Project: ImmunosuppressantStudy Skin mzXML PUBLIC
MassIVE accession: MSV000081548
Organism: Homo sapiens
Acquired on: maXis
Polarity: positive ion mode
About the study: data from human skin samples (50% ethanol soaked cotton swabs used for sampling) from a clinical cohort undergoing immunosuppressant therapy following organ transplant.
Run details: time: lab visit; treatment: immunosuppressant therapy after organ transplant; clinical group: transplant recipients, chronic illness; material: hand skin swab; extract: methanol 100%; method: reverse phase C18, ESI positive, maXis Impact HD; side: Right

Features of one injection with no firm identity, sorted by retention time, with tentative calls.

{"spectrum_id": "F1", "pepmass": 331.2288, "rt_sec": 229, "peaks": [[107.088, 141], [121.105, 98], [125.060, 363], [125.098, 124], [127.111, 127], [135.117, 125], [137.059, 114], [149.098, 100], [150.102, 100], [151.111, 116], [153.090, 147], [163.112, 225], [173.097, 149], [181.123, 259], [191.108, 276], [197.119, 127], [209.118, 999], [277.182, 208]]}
Best ion formula, uncertain: C21H31O3+. A better scan would help confirm this.
Assigned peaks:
- m/z 125.060 C7H9O2+
- m/z 127.111 C8H15O+
- m/z 135.117 C10H15+
- m/z 137.059 C8H9O2+
- m/z 151.111 C10H15O+
- m/z 153.090 C9H13O2+
- m/z 163.112 C11H15O+
- m/z 173.097 C12H13O+
- m/z 181.123 C11H17O2+
- m/z 197.119 C11H17O3+
- m/z 209.118 C12H17O3+
- m/z 277.182 C17H25O3+ (C4H6 lost)

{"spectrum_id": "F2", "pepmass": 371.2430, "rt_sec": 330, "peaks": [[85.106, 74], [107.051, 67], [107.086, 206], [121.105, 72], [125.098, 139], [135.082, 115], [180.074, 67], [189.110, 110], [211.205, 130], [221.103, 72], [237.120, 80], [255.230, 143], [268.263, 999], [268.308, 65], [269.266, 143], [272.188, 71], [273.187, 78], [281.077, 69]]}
Low-mass fragments fit 107.086 C8H11+.

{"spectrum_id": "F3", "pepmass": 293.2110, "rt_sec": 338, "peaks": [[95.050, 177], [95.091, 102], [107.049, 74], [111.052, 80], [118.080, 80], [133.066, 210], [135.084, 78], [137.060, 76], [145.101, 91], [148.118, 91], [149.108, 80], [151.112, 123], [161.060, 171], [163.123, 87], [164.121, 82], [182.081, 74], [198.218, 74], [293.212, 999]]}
Ion C18H29O3+, likely [M+H]+ of C18H28O3; structure open.

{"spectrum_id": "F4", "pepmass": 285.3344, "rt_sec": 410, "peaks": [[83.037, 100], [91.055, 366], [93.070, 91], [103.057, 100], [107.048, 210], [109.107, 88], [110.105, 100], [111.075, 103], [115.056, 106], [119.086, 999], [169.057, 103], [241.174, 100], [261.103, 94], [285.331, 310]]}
Unknown.

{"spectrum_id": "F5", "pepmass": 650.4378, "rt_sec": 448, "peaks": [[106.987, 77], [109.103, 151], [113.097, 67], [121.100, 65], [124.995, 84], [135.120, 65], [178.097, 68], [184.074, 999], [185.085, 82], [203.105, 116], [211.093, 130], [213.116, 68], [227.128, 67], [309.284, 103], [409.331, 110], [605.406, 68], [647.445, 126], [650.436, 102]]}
Likely the lipid PC 25:1;O (C33H64NO9P, [M+H]+).
Assigned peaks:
- m/z 113.097 C7H13O+
- m/z 184.074 C5H15NO4P+
- m/z 227.128 C12H19O4+
- m/z 409.331 C25H45O4+
- m/z 650.436 C33H65NO9P+ (precursor)

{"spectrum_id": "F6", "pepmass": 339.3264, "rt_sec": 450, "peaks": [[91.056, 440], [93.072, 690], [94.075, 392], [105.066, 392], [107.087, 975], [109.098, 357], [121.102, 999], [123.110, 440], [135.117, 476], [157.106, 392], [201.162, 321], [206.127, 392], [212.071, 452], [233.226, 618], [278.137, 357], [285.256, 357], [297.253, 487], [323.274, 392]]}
Best ion formula, uncertain: C22H43O2+. Much of the strong signal is not assigned to this ion.

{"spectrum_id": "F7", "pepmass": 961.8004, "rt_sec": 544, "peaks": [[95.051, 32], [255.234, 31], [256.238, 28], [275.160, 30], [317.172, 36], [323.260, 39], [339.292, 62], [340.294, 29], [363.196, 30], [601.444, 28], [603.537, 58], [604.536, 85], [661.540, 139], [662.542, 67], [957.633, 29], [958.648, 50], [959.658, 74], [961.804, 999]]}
Best ion formula, uncertain: C57H110NaO9+. A better scan would help confirm this.

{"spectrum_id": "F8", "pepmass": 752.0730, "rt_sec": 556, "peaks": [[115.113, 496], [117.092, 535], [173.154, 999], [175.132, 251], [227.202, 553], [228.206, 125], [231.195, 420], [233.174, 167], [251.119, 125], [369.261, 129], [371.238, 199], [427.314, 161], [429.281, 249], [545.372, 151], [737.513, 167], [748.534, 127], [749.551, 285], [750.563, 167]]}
Low-mass fragments fit 117.092 C6H13O2+.
